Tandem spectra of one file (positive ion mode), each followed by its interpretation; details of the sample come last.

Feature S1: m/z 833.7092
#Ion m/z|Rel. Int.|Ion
184.073|23.4|C5H15NO4P+
833.709|100.0|C47H98N2O7P+ precursor
ID: Likely the lipid PC O-39:1 (C47H94NO7P, [M+NH4]+). This scan alone may not settle the call. tR 8.2 min.

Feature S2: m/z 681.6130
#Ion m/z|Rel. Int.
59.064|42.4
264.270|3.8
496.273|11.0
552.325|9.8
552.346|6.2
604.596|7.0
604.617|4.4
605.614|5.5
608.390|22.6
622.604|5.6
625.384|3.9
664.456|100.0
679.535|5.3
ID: Ion formula probably C41H81N2O5+. Another ion of the same compound would help confirm this. tR 8.4 min.

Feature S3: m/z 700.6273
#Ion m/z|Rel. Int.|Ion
143.016|15.9|C6H7O2S+
413.307|26.9|
580.532|5.4|C36H70NO4+ (C6H16S lost)
602.524|13.3|
683.596|100.0|C42H83O4S+ (NH3 lost)
700.625|57.1|C42H86NO4S+ precursor
ID: [M+NH4]+ of C42H82O4S; a weak lead is octadecyl 3-(3-octadecoxy-3-oxopropyl)sulfanylpropanoate, CCCCCCCCCCCCCCCCCCOC(=O)CCSCCC(=O)OCCCCCCCCCCCCCCCCCC or something close to it. tR 10.0 min.
Possible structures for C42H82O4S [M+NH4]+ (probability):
  octadecyl 3-(3-octadecoxy-3-oxopropyl)sulfanylpropanoate, CCCCCCCCCCCCCCCCCCOC(=O)CCSCCC(=O)OCCCCCCCCCCCCCCCCCC, p=52%
  CC(C)CCCCCCCCCCCCCCCOC(=O)CCSCCC(=O)OCCCCCCCCCCCCCCCC(C)C, p=11%
  none of these, p=37%

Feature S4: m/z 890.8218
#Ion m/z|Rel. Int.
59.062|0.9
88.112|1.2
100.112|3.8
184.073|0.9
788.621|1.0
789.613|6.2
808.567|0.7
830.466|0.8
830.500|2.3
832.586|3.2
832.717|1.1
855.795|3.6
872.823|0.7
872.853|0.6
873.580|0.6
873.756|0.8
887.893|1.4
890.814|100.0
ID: Ion formula probably C56H108NO6+. This scan alone may not settle the call. tR 10.2 min.

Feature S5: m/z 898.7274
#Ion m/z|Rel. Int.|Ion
184.073|1.9|C9H12O4+•
293.226|1.2|C22H29+
311.230|1.1|
385.273|3.6|C25H37O3+
479.427|1.1|C34H55O+
551.461|0.6|
553.461|17.2|C37H61O3+
761.507|0.9|
773.545|1.1|
791.544|2.0|
797.589|0.6|
799.638|0.6|
811.608|3.4|
863.692|6.7|C59H91O4+ (H2O + NH3 lost)
881.698|13.5|C59H93O5+ (NH3 lost)
898.724|100.0|C59H96NO5+ precursor
ID: Ion formula probably C59H96NO5+. tR 9.3 min.

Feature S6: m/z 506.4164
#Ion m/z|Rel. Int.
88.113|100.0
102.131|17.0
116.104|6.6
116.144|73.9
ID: Fragments with one fitting formula: 116.144 C7H18N+, 88.113 C5H14N+. tR 9.0 min.

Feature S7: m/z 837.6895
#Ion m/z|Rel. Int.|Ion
184.073|2.4|
549.470|0.9|
651.542|2.7|
652.538|28.3|C41H73NaO4+•
696.506|8.3|
778.613|1.0|
837.694|100.0|C52H94NaO6+ precursor
ID: Ion formula probably C52H94NaO6+. tR 10.1 min.

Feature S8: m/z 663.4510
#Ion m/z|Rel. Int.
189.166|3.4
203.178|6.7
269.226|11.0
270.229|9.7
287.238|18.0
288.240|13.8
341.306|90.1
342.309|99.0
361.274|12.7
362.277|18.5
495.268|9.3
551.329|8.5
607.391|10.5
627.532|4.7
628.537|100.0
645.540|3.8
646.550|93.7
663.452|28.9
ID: Ion formula probably C42H64O4P+. tR 8.1 min.

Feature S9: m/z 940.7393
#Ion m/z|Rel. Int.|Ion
88.113|2.2|
311.242|1.3|
506.367|1.1|
577.522|1.0|
595.470|14.3|C39H63O4+
623.498|2.3|
695.509|1.2|
723.486|1.6|
756.558|1.5|C49H74NO5+ (C12H24O lost)
782.562|3.2|
784.555|1.0|C50H74NO6+ (C11H24 lost)
810.587|1.4|
811.608|1.3|
833.507|0.9|
858.604|1.2|
880.624|1.5|
923.719|3.6|
940.738|100.0|C61H98NO6+ precursor
ID: The ion is C61H98NO6+. This scan alone may not settle the call. tR 9.7 min.

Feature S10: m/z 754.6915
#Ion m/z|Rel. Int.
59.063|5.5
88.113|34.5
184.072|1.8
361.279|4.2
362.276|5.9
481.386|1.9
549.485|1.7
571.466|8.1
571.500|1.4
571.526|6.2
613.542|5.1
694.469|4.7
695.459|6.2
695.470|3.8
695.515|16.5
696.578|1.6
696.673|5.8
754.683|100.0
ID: Ion formula probably C46H92NO6+. tR 9.0 min.

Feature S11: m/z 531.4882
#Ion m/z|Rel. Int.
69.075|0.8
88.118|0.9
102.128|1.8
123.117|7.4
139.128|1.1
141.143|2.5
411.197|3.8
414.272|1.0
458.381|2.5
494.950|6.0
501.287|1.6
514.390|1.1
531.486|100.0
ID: Fragments with one fitting formula: 123.117 C9H15+, 102.128 C6H16N+. tR 9.8 min.

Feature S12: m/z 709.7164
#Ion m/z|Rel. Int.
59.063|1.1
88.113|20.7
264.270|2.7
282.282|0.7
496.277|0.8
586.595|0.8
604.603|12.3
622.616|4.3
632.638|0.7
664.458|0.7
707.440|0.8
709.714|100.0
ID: Fragments with one fitting formula: 88.113 C5H14N+. Tentative formulas, best first: C45H93N2O3+, score 0.22. tR 8.5 min.

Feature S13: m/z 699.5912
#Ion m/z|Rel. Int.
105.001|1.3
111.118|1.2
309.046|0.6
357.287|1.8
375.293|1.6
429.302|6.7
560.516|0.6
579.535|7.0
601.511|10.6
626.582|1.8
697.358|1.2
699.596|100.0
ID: Reads as inorganic or metal-containing ion. tR 9.0 min.

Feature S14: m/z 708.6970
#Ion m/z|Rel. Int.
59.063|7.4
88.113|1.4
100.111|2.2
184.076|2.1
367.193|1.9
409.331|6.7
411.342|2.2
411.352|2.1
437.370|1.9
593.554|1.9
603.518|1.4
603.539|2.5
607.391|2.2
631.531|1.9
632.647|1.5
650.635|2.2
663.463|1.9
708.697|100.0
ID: Fragments with one fitting formula: 100.111 C6H14N+, 88.113 C5H14N+. tR 8.9 min.

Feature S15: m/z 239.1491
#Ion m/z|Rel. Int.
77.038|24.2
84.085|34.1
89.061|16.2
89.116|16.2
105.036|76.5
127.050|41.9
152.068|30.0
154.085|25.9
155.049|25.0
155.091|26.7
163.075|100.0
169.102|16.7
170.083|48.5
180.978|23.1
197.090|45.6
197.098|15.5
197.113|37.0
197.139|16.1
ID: Losses from the precursor: C2H2O to 197.139. Fragments with one fitting formula: 127.050 C5H7N2O2+, 89.061 C4H9O2+. Possible markers: 89.061 (polyethylene glycol unit). tR 8.4 min.

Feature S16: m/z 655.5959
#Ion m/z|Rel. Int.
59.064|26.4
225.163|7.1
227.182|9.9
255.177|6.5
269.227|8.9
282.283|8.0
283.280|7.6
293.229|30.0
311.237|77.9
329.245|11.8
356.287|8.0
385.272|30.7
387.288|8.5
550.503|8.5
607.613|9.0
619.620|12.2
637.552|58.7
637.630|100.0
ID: Ion formula probably C42H80NaO3+. Another ion of the same compound would help confirm this. tR 8.4 min.

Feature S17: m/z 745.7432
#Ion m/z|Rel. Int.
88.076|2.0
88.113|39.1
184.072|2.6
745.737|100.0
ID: Fragments with one fitting formula: 88.113 C5H14N+, 88.076 C4H10NO+. tR 9.2 min.

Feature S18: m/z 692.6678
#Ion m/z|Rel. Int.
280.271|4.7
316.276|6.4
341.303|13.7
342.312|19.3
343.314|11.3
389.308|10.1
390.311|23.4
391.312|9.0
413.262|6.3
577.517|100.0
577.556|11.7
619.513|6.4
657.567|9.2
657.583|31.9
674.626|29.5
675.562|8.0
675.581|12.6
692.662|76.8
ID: Reads as inorganic or metal-containing ion. This scan alone may not settle the call. tR 8.4 min.

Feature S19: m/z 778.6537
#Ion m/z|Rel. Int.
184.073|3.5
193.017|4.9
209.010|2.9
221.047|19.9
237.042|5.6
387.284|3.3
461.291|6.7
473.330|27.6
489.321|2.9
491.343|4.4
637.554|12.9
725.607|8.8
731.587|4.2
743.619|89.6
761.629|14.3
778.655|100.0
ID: Losses from the precursor: NH3 to 761.629, H2O + NH3 to 743.619. tR 9.1 min.

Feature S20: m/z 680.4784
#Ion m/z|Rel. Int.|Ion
439.207|4.1|
495.265|14.7|C30H40O4P+ (C12H27N lost)
551.329|19.8|C34H48O4P+ (C8H19N lost)
607.390|28.5|C38H56O4P+ (C4H11N lost)
663.451|100.0|C42H64O4P+ (NH3 lost)
680.479|8.9|C42H67NO4P+ precursor
ID: [M+NH4]+ of C42H63O4P; probably Tris(2,4-di-tert-butylphenyl)phosphate, CC(C)(C)c1ccc(OP(=O)(Oc2ccc(C(C)(C)C)cc2C(C)(C)C)Oc2ccc(C(C)(C)C)cc2C(C)(C)C)c(C(C)(C)C)c1 or a near isomer. Class: Organic phosphoric acids and derivatives. tR 8.1 min.
Possible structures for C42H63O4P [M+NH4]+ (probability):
  Tris(2,4-di-tert-butylphenyl)phosphate, CC(C)(C)c1ccc(OP(=O)(Oc2ccc(C(C)(C)C)cc2C(C)(C)C)Oc2ccc(C(C)(C)C)cc2C(C)(C)C)c(C(C)(C)C)c1, p=37%
  tris(3,5-ditert-butylphenyl) phosphate, CC(C)(C)c1cc(OP(=O)(Oc2cc(C(C)(C)C)cc(C(C)(C)C)c2)Oc2cc(C(C)(C)C)cc(C(C)(C)C)c2)cc(C(C)(C)C)c1, p=4%
  none of these, p=59%

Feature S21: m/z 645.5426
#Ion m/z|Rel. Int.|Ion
185.132|1.1|
189.162|1.5|
203.179|2.6|C15H23+
245.227|1.1|
259.240|1.5|C19H31+
269.226|6.7|C20H29+
287.236|17.0|C20H31O+
341.305|29.9|C21H41O3+
361.274|4.7|C23H37O3+
627.535|10.2|C41H71O4+ (H2O lost)
645.544|100.0|C41H73O5+ precursor
ID: Ion formula probably C41H73O5+. tR 8.1 min.

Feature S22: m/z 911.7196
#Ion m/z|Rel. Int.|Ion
59.063|2.4|
184.072|3.6|
694.520|3.3|C40H73NO6P+
726.560|37.7|C42H79O7P+•
753.580|2.4|C44H82O7P+ (C8H18N2O lost)
754.583|2.4|
810.585|11.0|
810.610|13.1|C47H87O8P+•
816.367|2.2|
824.560|5.1|
824.650|2.1|C48H91NO7P+ (C4H9NO lost)
824.670|2.1|
826.552|5.0|
832.526|4.6|
851.485|3.8|
851.547|2.1|
851.597|2.1|
911.722|100.0|C52H100N2O8P+ precursor
ID: Likely the lipid PC 44:4 (C52H96NO8P, [M+NH4]+). This scan alone may not settle the call. tR 9.0 min.

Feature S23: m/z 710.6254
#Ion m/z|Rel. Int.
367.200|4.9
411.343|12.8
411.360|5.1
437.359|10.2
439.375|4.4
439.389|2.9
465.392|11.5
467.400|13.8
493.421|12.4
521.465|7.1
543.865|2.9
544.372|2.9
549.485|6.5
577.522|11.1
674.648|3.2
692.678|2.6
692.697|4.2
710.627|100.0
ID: The ion is C43H84NO6+. tR 9.2 min.

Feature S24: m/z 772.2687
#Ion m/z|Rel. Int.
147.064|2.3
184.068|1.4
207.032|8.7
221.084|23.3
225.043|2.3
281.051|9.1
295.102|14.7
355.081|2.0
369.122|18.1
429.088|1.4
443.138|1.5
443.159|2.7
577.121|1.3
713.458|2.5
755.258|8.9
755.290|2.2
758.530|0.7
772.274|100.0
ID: Reads as siloxane background ion. tR 9.0 min.

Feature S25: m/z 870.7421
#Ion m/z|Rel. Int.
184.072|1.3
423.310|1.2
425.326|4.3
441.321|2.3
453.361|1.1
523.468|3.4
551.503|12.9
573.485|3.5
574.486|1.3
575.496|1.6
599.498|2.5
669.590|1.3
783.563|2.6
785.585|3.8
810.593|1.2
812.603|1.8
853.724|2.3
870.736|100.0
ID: Ion formula probably C55H98NO6+. tR 9.8 min.

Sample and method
Species: Mus musculus
Material: retina
Enos background: +/+
Genotype: db/m
Health: control
Study: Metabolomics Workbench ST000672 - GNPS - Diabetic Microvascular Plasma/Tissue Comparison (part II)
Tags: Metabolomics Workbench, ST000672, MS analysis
